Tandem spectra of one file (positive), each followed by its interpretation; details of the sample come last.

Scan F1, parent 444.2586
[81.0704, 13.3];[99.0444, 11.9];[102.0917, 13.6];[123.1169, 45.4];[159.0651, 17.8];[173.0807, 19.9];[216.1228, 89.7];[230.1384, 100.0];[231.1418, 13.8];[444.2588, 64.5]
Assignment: Best ion formula, uncertain: C22H38NO8+. (p = 0.69). Retention 177 s.
Assigned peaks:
- m/z 81.0704 C6H9+
- m/z 99.0444 C5H7O2+
- m/z 102.0917 C5H12NO+
- m/z 159.0651 C7H11O4+
- m/z 173.0807 C8H13O4+
- m/z 216.1228 C10H18NO4+
- m/z 230.1384 C11H20NO4+
- m/z 444.2588 precursor
Structure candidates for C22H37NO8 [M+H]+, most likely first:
- CCOC(=O)CCC(=O)OCCN1C(C)(C)CC(OC(=O)CCC(=O)OC)CC1(C)C (in silico), p=0.12
- other, p=0.88

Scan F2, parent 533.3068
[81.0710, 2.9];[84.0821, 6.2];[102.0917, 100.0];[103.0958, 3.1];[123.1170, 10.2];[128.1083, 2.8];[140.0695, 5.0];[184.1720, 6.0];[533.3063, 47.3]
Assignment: By mass alone: 102.0917 C5H12NO+. Retention 170 s.

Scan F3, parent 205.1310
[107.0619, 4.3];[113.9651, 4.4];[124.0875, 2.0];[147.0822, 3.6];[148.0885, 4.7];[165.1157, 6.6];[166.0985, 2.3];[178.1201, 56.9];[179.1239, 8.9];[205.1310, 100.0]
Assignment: Best ion formula, uncertain: C10H18N2NaO+. This scan alone may not settle the call. (p = 0.83). Retention 177 s.
Assigned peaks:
- m/z 165.1157 C10H15NO+•
- m/z 178.1201 C9H17NNaO+ (HCN lost)
- m/z 205.1310 precursor

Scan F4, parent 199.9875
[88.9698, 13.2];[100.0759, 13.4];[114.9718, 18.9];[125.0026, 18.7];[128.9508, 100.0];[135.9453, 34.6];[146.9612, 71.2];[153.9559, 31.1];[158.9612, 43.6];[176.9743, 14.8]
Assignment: Likely inorganic or metal-containing ion. (p = 0.80). Retention 175 s.

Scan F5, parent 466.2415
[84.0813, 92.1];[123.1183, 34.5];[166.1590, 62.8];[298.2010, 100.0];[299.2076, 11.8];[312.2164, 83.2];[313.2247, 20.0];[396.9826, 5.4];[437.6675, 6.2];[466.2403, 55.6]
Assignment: By mass alone: 166.1590 C11H20N+, 84.0813 C5H10N+. Possible markers: 84.0813 (lysine or pipecolate immonium). Retention 178 s.

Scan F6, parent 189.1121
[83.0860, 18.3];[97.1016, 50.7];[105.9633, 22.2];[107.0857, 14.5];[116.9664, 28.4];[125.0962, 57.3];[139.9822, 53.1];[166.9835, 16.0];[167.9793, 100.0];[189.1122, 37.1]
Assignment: Best ion formula, uncertain: C9H17O4+. Much of the strong signal is not assigned to this ion. Retention 167 s.

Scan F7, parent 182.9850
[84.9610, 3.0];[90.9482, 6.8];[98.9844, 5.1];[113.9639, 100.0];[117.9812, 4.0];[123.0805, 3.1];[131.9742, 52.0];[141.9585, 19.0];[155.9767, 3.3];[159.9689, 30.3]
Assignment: Likely inorganic or metal-containing ion. (p = 0.80). Retention 170 s.

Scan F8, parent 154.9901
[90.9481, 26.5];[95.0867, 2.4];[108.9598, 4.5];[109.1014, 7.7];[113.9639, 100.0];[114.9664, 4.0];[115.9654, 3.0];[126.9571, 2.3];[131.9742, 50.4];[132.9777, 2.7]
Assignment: Reads as iron adduct ion (FeC4H7N2O+). (p = 0.92). Retention 169 s.

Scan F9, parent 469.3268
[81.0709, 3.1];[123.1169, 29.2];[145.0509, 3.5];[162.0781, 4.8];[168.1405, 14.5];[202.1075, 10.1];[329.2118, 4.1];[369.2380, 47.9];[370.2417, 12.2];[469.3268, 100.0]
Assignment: By mass alone: 145.0509 C7H5N4+. Retention 167 s.

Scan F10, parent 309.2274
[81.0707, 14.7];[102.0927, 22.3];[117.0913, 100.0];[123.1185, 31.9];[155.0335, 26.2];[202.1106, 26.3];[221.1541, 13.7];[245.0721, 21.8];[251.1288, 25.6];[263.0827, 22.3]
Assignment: Best ion formula, uncertain: C15H33O6+. This spectrum alone may not be enough to confirm it. Retention 173 s.

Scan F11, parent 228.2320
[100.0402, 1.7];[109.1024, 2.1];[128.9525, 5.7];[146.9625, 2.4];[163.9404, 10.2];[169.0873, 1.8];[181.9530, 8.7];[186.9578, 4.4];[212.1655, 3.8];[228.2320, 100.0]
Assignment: Likely inorganic or metal-containing ion. This scan alone may not settle the call. (p = 0.78). Retention 172 s.

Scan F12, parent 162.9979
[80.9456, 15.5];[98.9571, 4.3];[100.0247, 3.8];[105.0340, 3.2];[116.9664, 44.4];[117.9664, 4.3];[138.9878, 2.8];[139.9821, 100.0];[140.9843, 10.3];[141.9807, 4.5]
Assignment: Likely inorganic or metal-containing ion. (p = 0.80). Retention 174 s.

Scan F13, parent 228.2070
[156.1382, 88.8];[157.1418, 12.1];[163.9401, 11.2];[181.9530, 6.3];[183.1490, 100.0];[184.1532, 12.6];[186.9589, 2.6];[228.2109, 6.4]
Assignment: Best ion formula, uncertain: C12H26N3O+. This spectrum alone may not be enough to confirm it. (p = 0.71). Retention 176 s.
Assigned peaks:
- m/z 156.1382 C9H18NO+ (C3H8N2 lost)
- m/z 183.1490 C10H19N2O+ (C2H7N lost)

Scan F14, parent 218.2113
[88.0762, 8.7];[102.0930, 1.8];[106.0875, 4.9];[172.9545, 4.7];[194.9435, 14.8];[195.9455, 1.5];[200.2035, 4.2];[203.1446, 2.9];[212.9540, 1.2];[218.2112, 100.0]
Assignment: The ion is C12H28NO2+. Retention 174 s.

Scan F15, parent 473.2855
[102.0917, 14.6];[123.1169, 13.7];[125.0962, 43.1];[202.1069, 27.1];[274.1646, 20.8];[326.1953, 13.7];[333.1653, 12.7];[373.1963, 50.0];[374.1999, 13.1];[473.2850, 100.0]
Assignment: By mass alone: 125.0962 C8H13O+, 102.0917 C5H12NO+. Tentative formulas, best first: C23H41N2O8+ (71% of fragment height). Retention 170 s.

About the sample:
Species: Homo sapiens
Mass spectrometer: Q Exactive
Preparation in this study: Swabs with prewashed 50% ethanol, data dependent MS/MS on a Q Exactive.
Material: skin or object surface swab
Extract: 50% ethanol swab
Title: MS Group 4 Person 4.1 through 4.4
MassIVE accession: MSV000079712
